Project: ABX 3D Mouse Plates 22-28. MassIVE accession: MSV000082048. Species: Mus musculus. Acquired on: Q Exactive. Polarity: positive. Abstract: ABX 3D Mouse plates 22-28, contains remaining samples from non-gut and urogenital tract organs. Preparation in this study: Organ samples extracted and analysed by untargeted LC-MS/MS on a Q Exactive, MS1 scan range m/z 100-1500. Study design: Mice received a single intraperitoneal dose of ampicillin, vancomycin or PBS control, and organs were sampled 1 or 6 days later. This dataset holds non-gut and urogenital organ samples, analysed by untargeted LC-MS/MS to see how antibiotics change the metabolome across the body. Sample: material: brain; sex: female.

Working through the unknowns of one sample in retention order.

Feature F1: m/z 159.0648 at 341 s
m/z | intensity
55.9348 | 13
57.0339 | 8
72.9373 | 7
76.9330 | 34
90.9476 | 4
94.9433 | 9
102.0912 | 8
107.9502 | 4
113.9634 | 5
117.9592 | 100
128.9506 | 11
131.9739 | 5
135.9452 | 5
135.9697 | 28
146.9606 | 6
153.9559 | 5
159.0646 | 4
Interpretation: Likely formula C7H10O4 ([M+H]+, ion C7H11O4+). Some main peaks are unassigned, so the spectrum may be mixed.

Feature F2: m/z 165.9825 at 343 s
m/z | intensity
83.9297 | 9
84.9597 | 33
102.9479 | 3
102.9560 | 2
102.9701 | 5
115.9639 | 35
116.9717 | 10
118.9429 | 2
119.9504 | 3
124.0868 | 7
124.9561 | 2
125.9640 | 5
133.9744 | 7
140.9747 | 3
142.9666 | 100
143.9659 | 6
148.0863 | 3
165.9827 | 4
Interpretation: Likely inorganic or metal-containing ion.

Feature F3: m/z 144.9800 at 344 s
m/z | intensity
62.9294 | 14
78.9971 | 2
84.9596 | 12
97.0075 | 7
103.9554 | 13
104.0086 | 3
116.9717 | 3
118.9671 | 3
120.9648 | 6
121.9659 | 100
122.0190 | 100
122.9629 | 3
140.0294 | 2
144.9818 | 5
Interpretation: Likely inorganic or metal-containing ion.

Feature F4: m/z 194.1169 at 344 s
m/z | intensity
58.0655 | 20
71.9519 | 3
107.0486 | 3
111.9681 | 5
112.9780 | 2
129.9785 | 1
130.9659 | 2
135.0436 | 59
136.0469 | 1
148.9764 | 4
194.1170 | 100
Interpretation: The ion is C11H16NO2+. This scan alone may not settle the call.
Peaks:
194.1170 C11H16NO2+ (precursor)
135.0436 C8H7O2+ (C3H9N lost)
107.0486 C7H7O+ (C4H9NO lost)
58.0655 C3H8N+ (C8H8O2 lost)
Ranked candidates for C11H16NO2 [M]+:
(4-carboxyphenyl)methyl-trimethylazanium, C[N+](C)(C)Cc1ccc(C(=O)O)cc1 0.34
something else 0.66

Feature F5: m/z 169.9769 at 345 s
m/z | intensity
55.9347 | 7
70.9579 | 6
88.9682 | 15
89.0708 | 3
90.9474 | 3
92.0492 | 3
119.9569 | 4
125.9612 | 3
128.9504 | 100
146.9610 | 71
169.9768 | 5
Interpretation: Likely inorganic or metal-containing ion.

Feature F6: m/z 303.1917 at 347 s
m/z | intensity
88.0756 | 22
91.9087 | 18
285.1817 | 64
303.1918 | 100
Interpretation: Tentatively the lipid FA 17:3;O (C17H28O3, [M+Na]+). This scan alone may not settle the call.
Peaks:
303.1918 C17H28NaO3+ (precursor)
285.1817 C17H26NaO2+ (H2O lost)

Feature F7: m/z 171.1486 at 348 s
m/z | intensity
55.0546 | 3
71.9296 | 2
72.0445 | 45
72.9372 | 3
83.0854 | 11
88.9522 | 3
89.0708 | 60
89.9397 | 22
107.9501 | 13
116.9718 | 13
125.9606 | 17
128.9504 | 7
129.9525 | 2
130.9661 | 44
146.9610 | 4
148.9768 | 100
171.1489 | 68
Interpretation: Best ion formula, uncertain: C9H19N2O+. Some main peaks are unassigned, so the spectrum may be mixed.

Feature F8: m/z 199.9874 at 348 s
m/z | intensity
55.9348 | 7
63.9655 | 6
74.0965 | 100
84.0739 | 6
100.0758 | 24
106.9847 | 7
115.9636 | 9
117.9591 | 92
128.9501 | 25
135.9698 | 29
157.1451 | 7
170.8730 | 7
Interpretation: Likely inorganic or metal-containing ion.
